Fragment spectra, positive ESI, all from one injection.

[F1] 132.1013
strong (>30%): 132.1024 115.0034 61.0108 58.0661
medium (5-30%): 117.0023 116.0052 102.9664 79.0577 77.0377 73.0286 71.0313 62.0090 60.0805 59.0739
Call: Best ion formula, uncertain: C6H14NO2+. A better scan would help confirm this. Some main peaks are unassigned, so the spectrum may be mixed. Eluted at 1.3 min.

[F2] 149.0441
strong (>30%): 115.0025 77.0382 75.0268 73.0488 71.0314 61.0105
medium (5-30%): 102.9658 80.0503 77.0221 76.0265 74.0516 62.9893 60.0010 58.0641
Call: Possibly a dimer of the ion at 75.0268. Low-mass fragments fit 80.0503 C5H6N+, 77.0221 C2H5O3+. Eluted at 1.3 min.

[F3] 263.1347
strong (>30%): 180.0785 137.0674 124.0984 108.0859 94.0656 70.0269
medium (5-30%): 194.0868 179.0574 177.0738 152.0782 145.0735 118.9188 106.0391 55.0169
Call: Low-mass fragments fit 94.0656 C6H8N+, 70.0269 C3H4NO+, 55.0169 C3H3O+. Eluted at 1.4 min.

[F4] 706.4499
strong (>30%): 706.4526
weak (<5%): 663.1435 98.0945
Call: Best ion formula, uncertain: C39H64NO10+. A better scan would help confirm this. Eluted at 1.4 min.
Assigned peaks: 98.0945: C6H12N+ | 706.4526: precursor
Candidates for C39H63NO10 [M+H]+, with the chance of each: 0.26 beta-Chaconine, CC1CCC2C(C)C3C(CC4C5CC=C6CC(OC7OC(CO)C(O)C(O)C7OC7OC(C)C(O)C(O)C7O)CCC6(C)C5CCC43C)N2C1 | 0.09 beta2-Chaconine, CC1CCC2C(C)C3C(CC4C5CC=C6CC(OC7OC(CO)C(OC8OC(C)C(O)C(O)C8O)C(O)C7O)CCC6(C)C5CCC43C)N2C1 | 0.65 not listed

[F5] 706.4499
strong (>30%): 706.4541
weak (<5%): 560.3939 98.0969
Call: Best ion formula, uncertain: C39H64NO10+. Eluted at 1.4 min.
Assigned peaks: 98.0969: C6H12N+ | 560.3939: C33H54NO6+ (loss of C6H10O4) | 706.4541: precursor
Candidates for C39H63NO10 [M+H]+, with the chance of each: 0.22 beta-Chaconine, CC1CCC2C(C)C3C(CC4C5CC=C6CC(OC7OC(CO)C(O)C(O)C7OC7OC(C)C(O)C(O)C7O)CCC6(C)C5CCC43C)N2C1 | 0.10 beta2-Chaconine, CC1CCC2C(C)C3C(CC4C5CC=C6CC(OC7OC(CO)C(OC8OC(C)C(O)C(O)C8O)C(O)C7O)CCC6(C)C5CCC43C)N2C1 | 0.04 CC1CCC(C(C)C2(C)CCC3C2=CCC2C3CC=C3CC(OC4OC(CO)C(O)C(O)C4OC4OC(C)C(O)C(O)C4O)CCC32C)NC1 | 0.64 not listed

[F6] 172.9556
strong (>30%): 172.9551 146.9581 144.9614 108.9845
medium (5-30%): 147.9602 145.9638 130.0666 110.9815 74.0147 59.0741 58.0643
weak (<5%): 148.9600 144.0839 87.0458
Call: Reads as inorganic or metal-containing ion. Eluted at 1.4 min.

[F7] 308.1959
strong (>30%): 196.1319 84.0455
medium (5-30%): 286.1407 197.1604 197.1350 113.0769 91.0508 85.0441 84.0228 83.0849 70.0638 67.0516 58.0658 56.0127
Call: Best ion formula, uncertain: C16H26N3O3+. Eluted at 1.5 min.
Assigned peaks: 56.0127: C2H2NO+ | 58.0658: C3H8N+ | 70.0638: C4H8N+ | 83.0849: C6H11+ | 84.0455: C4H6NO+ | 91.0508: C2H7N2O2+ | 196.1319: C11H18NO2+ (loss of C5H8N2O)

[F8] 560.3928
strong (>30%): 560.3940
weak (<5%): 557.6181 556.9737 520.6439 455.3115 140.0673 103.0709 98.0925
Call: Ion formula C33H54NO6+; adduct and structure open. A better scan would help confirm this. Eluted at 1.5 min.

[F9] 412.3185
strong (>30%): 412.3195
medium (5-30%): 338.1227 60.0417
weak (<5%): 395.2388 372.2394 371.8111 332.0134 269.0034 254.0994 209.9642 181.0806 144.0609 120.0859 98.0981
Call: Best ion formula, uncertain: C27H42NO2+. A better scan would help confirm this. Eluted at 1.6 min.

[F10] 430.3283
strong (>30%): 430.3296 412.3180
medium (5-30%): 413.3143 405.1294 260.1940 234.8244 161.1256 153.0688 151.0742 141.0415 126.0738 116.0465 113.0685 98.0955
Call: Best ion formula, uncertain: C27H44NO3+. A better scan would help confirm this. Eluted at 1.7 min.

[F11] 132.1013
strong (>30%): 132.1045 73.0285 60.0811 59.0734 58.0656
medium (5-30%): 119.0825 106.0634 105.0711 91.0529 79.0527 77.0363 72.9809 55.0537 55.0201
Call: Losses from the precursor: C3H9N to 73.0285. Tentative formulas, best first: C6H14NO2+ (score 0.57, explains 52%). Assuming C6H14NO2+: fragment formulas: 79.0527 C6H7+, 73.0285 C3H5O2+, 60.0811 C3H10N+, 58.0656 C3H8N+, 55.0537 C4H7+. Eluted at 1.7 min.

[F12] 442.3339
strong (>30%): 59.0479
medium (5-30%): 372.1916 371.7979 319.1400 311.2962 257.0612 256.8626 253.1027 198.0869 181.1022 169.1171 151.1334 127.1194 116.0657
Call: [M+NH4]+ of C21H44O8; a weak lead is PPG (7), CC(O)COC(C)COC(C)COC(C)COC(C)COC(C)COC(C)CO or something close to it. A better scan would help confirm this. Eluted at 1.7 min.
Assigned peaks: 59.0479: C3H7O+ | 181.1022: C14H13+ | 311.2962: C20H39O2+ (loss of CH9NO6)
Candidates for C21H44O8 [M+NH4]+, with the chance of each: 0.19 PPG (7), CC(O)COC(C)COC(C)COC(C)COC(C)COC(C)COC(C)CO | 0.08 OCCCOCCCOCCCOCCCOCCCOCCCOCCCO | 0.04 CC(O)COCC(C)OCC(C)OCC(C)OCC(C)OCC(C)OCC(C)O | 0.69 not listed

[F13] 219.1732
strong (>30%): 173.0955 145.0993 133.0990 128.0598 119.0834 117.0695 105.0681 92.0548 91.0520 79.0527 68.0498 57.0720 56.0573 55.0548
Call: Ion formula C15H23O+; adduct and structure open. Some main peaks are unassigned, so the spectrum may be mixed. Eluted at 1.8 min.

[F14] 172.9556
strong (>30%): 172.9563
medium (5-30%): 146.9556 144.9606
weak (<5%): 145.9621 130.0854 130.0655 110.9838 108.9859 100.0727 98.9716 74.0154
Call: Best ion formula, uncertain: C7H3Cl2O+. May be an in-source fragment. Eluted at 1.8 min.

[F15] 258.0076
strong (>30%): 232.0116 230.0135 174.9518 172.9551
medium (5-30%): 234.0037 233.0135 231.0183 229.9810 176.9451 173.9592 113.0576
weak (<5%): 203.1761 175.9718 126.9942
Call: Best ion formula, uncertain: C11H10Cl2NO2+. Eluted at 1.8 min.
Assigned peaks: 172.9551: C7H3Cl2O+ (loss of C4H7NO) | 230.0135: C10H10Cl2NO+ (loss of CO)
Candidates for C11H11Cl2NO3 [M+H-H2O]+, with the chance of each: 0.08 2-[(3,5-dichlorobenzoyl)amino]-2-methylpropanoic acid, CC(C)(NC(=O)c1cc(Cl)cc(Cl)c1)C(=O)O | 0.05 2-[(2,5-dichlorobenzoyl)amino]-2-methylpropanoic acid, CC(C)(NC(=O)c1cc(Cl)ccc1Cl)C(=O)O | 0.04 2-[(2,3-dichlorobenzoyl)amino]-2-methylpropanoic acid, CC(C)(NC(=O)c1cccc(Cl)c1Cl)C(=O)O | 0.04 2-[(2,6-dichlorobenzoyl)amino]-2-methylpropanoic acid, CC(C)(NC(=O)c1c(Cl)cccc1Cl)C(=O)O | 0.79 not listed

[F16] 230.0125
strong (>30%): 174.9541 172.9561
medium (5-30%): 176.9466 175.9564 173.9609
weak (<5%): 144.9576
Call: Best ion formula, uncertain: C10H10Cl2NO+. Eluted at 1.9 min.
Assigned peaks: 172.9561: C7H3Cl2O+ (loss of C3H7N)

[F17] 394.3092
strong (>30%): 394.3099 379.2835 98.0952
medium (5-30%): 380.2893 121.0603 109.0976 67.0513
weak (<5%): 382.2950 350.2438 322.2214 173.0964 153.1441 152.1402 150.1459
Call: Best ion formula, uncertain: C27H40NO+. A better scan would help confirm this. Eluted at 1.9 min.
Assigned peaks: 98.0952: C6H12N+ | 173.0964: C12H13O+ | 350.2438: C24H32NO+ (loss of C3H8) | 394.3099: precursor
Candidates for C27H39NO [M+H]+, with the chance of each: 0.11 CC1CCC2C(C)C3C(CC4C5CCC6=CC(=O)C=CC6(C)C5CCC43C)N2C1 (in silico) | 0.89 not listed

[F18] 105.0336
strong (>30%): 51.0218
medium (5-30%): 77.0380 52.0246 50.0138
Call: Best ion formula, uncertain: C7H5O+. Eluted at 1.9 min.
Assigned peaks: 51.0218: C4H3+ (loss of C3H2O) | 77.0380: C6H5+ (loss of CO)
Candidates for C7H4O [M+H]+, with the chance of each: 0.15 bicyclo[4.1.0]hepta-1,3,5-trien-7-one, O=c1c2ccccc12 | 0.06 C#CC=CC#CC=O (in silico) | 0.03 bicyclo[2.2.0]hexa-1(4),2,5-triene-2-carbaldehyde, O=Cc1cc2ccc1=2 | 0.76 not listed

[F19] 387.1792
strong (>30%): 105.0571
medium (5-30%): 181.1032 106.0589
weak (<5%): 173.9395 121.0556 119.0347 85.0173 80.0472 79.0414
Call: Best ion formula, uncertain: C22H27O6+. A better scan would help confirm this. Some main peaks are unassigned, so the spectrum may be mixed. Eluted at 2.0 min.

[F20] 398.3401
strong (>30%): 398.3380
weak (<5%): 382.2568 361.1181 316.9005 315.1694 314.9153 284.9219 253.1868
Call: Ion formula C27H44NO+; adduct and structure open. A better scan would help confirm this. Eluted at 2.1 min.

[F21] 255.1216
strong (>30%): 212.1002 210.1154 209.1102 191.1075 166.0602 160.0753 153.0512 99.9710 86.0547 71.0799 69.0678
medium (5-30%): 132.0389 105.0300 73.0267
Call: Best ion formula, uncertain: C13H19O5+. A better scan would help confirm this. Some main peaks are unassigned, so the spectrum may be mixed. Eluted at 2.1 min.

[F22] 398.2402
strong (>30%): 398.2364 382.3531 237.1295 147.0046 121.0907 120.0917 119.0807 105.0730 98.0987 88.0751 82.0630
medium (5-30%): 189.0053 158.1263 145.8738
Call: Ion formula C21H33N3NaO3+; adduct and structure open. Another ion of the same compound would help confirm this. Eluted at 2.1 min.

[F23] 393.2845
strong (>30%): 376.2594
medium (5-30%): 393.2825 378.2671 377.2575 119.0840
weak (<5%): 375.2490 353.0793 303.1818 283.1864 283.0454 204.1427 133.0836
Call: Best ion formula, uncertain: C21H37N4O3+. Eluted at 2.1 min.
Assigned peaks: 119.0840: C9H11+ | 376.2594: C21H34N3O3+ (loss of NH3) | 393.2825: precursor
Candidates for C21H33N3O3 [M+NH4]+, with the chance of each: 0.46 CC(C)(C)C(=O)Nc1cc(NC(=O)C(C)(C)C)cc(NC(=O)C(C)(C)C)c1 | 0.54 not listed

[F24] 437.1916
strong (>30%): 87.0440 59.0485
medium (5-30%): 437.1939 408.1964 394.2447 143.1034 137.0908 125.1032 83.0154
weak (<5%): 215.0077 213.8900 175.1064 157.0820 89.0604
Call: Likely formula C24H30O6 ([M+Na]+, ion C24H30NaO6+). Another ion of the same compound would help confirm this. Eluted at 2.1 min.
Assigned peaks: 59.0485: C3H7O+ | 87.0440: C4H7O2+ | 437.1939: precursor

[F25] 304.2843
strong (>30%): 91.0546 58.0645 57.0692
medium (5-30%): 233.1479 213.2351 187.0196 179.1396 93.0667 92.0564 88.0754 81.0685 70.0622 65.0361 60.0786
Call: Best ion formula, uncertain: C17H38NO3+. Eluted at 2.2 min.
Assigned peaks: 57.0692: C4H9+ | 58.0645: C3H8N+ | 81.0685: C6H9+ | 88.0754: C4H10NO+ | 91.0546: C7H7+

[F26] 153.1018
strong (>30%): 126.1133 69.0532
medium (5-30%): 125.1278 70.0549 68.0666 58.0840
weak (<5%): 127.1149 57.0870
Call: Best ion formula, uncertain: C8H13N2O+. Some main peaks are unassigned, so the spectrum may be mixed. Eluted at 2.2 min.

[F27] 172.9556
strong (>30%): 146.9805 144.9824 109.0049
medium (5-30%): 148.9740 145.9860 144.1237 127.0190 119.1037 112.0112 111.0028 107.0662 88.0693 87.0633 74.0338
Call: Reads as inorganic or metal-containing ion. Eluted at 2.2 min.

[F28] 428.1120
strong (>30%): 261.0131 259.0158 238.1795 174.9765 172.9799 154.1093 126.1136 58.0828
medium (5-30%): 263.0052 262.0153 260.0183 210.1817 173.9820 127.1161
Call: Likely formula C19H23Cl2N3O4 ([M+H]+, ion C19H24Cl2N3O4+). Likely class: Benzene and substituted derivatives. A better scan would help confirm this. Eluted at 2.2 min.

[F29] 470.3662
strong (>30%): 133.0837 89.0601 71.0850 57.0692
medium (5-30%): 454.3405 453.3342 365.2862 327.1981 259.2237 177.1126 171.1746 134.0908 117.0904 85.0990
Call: [M+NH4]+ of C23H48O8; a weak lead is CCCCCCCCCOCCOCCOCCOCCOCCOCCOCCO or something close to it. Likely class: Organooxygen compounds. Eluted at 2.2 min.
Assigned peaks: 57.0692: C4H9+ | 71.0850: C5H11+ | 89.0601: C4H9O2+ | 117.0904: C6H13O2+ | 171.1746: C11H23O+ | 177.1126: C8H17O4+ | 327.1981: C14H31O8+ (loss of C9H21N) | 365.2862: C19H41O6+ (loss of C4H11NO2) | 454.3405: C22H48NO8+ (loss of CH4)
Candidates for C23H48O8 [M+NH4]+, with the chance of each: 0.39 CCCCCCCCCOCCOCCOCCOCCOCCOCCOCCO | 0.61 not listed

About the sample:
Source: Antarctic bacteria
Instrument: Agilent QTOF
Sample: treatment: sodium nitroprusside (SNP)
Title: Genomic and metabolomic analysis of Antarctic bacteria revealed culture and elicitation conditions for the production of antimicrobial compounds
